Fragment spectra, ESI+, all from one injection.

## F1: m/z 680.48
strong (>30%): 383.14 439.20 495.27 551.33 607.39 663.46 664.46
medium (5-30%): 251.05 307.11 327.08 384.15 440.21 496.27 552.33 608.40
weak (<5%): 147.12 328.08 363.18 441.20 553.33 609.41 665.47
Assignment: [M+NH4]+ of C42H63O4P, probably Tris(2,4-di-tert-butylphenyl)phosphate, CC(C)(C)c1ccc(OP(=O)(Oc2ccc(C(C)(C)C)cc2C(C)(C)C)Oc2ccc(C(C)(C)C)cc2C(C)(C)C)c(C(C)(C)C)c1. Class: Organic phosphoric acids and derivatives. Estimated probability 0.85. RT = 413 s.
Candidates for C42H63O4P [M+NH4]+, with the chance of each: Tris(2,4-di-tert-butylphenyl)phosphate, CC(C)(C)c1ccc(OP(=O)(Oc2ccc(C(C)(C)C)cc2C(C)(C)C)Oc2ccc(C(C)(C)C)cc2C(C)(C)C)c(C(C)(C)C)c1: 0.85; other: 0.15

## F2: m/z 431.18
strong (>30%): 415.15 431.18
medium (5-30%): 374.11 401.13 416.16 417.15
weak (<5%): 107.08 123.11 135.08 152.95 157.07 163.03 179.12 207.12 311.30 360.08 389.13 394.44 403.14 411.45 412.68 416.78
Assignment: [M+H]+ of C26H26N2O2S; best candidate, uncertain: CC(C)(C)c1ccc2oc(-c3ccc(-c4nc5cc(C(C)(C)C)ccc5o4)s3)nc2c1. Class: Benzoxazoles. Estimated probability 0.55. RT = 318 s.
Candidates for C26H26N2O2S [M+H]+, with the chance of each: CC(C)(C)c1ccc2oc(-c3ccc(-c4nc5cc(C(C)(C)C)ccc5o4)s3)nc2c1: 0.55; CC1(C)CCN2CCC(C)(C)c3c2c1cc1cc(-c2nc4ccccc4s2)c(=O)oc31: 0.05; other: 0.40

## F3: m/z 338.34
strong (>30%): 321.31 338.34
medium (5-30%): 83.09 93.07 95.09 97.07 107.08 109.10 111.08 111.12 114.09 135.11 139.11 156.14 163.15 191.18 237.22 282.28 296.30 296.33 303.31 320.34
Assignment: A weak lead: FA 22:1 amide, C22H43NO, [M+H]+. Estimated probability 0.58. RT = 321 s

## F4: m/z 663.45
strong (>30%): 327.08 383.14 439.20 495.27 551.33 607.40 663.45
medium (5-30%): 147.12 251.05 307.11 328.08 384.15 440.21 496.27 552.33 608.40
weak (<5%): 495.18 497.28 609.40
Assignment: [M+H]+ of C42H63O4P, probably Tris(2,4-di-tert-butylphenyl)phosphate, CC(C)(C)c1ccc(OP(=O)(Oc2ccc(C(C)(C)C)cc2C(C)(C)C)Oc2ccc(C(C)(C)C)cc2C(C)(C)C)c(C(C)(C)C)c1. Class: Organic phosphoric acids and derivatives. Estimated probability 0.83. RT = 414 s.
Candidates for C42H63O4P [M+H]+, with the chance of each: Tris(2,4-di-tert-butylphenyl)phosphate, CC(C)(C)c1ccc(OP(=O)(Oc2ccc(C(C)(C)C)cc2C(C)(C)C)Oc2ccc(C(C)(C)C)cc2C(C)(C)C)c(C(C)(C)C)c1: 0.83; other: 0.17

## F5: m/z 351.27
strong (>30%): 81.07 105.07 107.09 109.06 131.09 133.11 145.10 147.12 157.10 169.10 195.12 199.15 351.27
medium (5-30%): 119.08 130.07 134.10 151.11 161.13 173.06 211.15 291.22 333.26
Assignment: Tentative composition C25H35O+. Estimated probability 0.83. RT = 309 s

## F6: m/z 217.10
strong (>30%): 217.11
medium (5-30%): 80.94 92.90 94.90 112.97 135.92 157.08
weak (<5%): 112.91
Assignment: Reads as inorganic or metal-containing ion. A better scan would help confirm this. Estimated probability 0.74. RT = 361 s

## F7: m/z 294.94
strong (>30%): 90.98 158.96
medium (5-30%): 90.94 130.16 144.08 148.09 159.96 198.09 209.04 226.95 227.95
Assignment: Reads as salt cluster ion (C4O4F6Na3+). Estimated probability 0.97. RT = 463 s

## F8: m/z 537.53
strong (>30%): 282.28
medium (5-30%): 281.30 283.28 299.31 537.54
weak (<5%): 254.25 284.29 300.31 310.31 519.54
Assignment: Tentatively N-[2-(hexadecanoylamino)ethyl]hexadecanamide, CCCCCCCCCCCCCCCC(=O)NCCNC(=O)CCCCCCCCCCCCCCC or a related isomer (C34H68N2O2, [M+H]+). Class: Fatty Acyls. Estimated probability 0.68. RT = 433 s.
Candidates for C34H68N2O2 [M+H]+, with the chance of each: N-[2-(hexadecanoylamino)ethyl]hexadecanamide, CCCCCCCCCCCCCCCC(=O)NCCNC(=O)CCCCCCCCCCCCCCC: 0.68; other: 0.32

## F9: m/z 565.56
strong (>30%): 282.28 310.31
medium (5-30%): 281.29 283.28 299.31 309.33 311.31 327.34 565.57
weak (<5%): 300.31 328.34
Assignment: Likely N-[2-(hexadecanoylamino)ethyl]octadecanamide, CCCCCCCCCCCCCCCCCC(=O)NCCNC(=O)CCCCCCCCCCCCCCC or a close isomer (C36H72N2O2, [M+H]+). Class: Fatty Acyls. Estimated probability 0.73. RT = 340 s.
Candidates for C36H72N2O2 [M+H]+, with the chance of each: N-[2-(hexadecanoylamino)ethyl]octadecanamide, CCCCCCCCCCCCCCCCCC(=O)NCCNC(=O)CCCCCCCCCCCCCCC: 0.73; other: 0.27

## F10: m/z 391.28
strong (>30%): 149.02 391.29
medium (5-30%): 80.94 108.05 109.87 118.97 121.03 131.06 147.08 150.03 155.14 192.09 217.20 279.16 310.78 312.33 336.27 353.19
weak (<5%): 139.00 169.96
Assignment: Tentatively Diisooctyl phthalate, CC(C)CCCCCOC(=O)c1ccccc1C(=O)OCCCCCC(C)C or a related isomer (C24H38O4, [M+H]+). RT = 315 s

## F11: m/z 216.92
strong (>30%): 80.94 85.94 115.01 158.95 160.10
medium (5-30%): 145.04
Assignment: Tentative composition C5H4Cl3O3+. A better scan would help confirm this. RT = 386 s

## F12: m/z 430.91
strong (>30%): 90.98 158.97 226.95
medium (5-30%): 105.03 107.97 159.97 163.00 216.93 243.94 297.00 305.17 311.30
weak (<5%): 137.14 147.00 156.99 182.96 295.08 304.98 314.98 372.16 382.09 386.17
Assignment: Reads as inorganic or metal-containing ion. Estimated probability 0.80. RT = 437 s

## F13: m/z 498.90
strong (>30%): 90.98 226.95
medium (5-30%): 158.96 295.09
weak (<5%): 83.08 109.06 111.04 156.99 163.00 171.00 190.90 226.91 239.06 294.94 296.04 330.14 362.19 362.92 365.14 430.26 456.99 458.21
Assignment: Reads as inorganic or metal-containing ion. Estimated probability 0.80. RT = 456 s

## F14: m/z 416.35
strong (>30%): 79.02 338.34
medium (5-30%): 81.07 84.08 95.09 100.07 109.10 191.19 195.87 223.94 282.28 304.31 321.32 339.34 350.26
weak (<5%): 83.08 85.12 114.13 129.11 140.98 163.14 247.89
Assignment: Tentative composition C27H46NO2+. A better scan would help confirm this. Estimated probability 0.80. RT = 319 s

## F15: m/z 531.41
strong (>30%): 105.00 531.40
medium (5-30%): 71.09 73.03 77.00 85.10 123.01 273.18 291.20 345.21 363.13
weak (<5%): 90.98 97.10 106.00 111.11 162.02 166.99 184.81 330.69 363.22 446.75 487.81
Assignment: Tentatively CCCCCCCCCCCCOC(=O)CCSCCC(=O)OCCCCCCC(O)CCCCC or a related isomer (C30H58O5S, [M+H]+). Class: Carboxylic acids and derivatives. Estimated probability 0.56. RT = 349 s.
Candidates for C30H58O5S [M+H]+, with the chance of each: Didodecyl 3,3'-sulphinylbispropionate, CCCCCCCCCCCCOC(=O)CC[S+]([O-])CCC(=O)OCCCCCCCCCCCC: 0.19; CCCCCCCCCCCCOC(=O)CCSCCC(=O)OCCCCCCC(O)CCCCC: 0.13; CCCCCCCCCCCCOC(=O)CCSCC(O)C(=O)OCCCCCCCCCCCC: 0.12; other: 0.56

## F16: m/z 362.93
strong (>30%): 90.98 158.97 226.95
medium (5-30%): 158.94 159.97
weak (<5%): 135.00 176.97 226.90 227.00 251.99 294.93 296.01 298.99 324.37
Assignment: Reads as inorganic or metal-containing ion. Estimated probability 0.80. RT = 461 s

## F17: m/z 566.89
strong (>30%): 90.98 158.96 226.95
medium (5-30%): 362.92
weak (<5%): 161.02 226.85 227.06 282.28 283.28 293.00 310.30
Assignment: Reads as inorganic or metal-containing ion. Estimated probability 0.80. RT = 462 s

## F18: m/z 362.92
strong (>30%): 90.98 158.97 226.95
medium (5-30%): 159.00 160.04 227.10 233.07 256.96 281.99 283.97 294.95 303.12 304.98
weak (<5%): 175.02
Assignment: Reads as inorganic or metal-containing ion. Estimated probability 0.80. RT = 433 s

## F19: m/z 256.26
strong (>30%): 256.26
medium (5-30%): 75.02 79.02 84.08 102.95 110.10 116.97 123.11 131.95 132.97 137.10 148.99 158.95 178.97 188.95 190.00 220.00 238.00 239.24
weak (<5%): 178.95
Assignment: Tentative composition C16H34NO+. A better scan would help confirm this. RT = 299 s

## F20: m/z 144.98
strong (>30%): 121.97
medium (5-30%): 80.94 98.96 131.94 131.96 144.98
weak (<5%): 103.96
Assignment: Reads as iron adduct ion (FeC3H7NO2+). A better scan would help confirm this. Estimated probability 0.81. RT = 343 s

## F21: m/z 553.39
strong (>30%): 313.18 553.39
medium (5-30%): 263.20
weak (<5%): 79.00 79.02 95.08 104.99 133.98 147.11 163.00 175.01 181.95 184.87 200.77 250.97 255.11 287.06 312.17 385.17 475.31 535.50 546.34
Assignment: Tentatively CCCCCCCCCCCCOC(=O)CCSCCC(=O)OCCCCCCC(O)CCCCC or a related isomer (C30H58O5S, [M+Na]+). Another ion of the same compound would help confirm this. Estimated probability 0.51. RT = 350 s

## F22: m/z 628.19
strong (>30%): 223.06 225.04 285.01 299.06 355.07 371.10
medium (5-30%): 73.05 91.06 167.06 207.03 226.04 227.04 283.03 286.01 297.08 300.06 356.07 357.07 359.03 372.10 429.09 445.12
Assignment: Reads as siloxane background ion. Estimated probability 0.95. RT = 303 s

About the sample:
Instrument: Maxis II HD Bruker q-TOF
Run type: standard
Project: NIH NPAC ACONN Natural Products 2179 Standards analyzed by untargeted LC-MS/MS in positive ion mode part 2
Keywords: Standards, Natural Products, NIH, Spectral libraries, Pure compounds
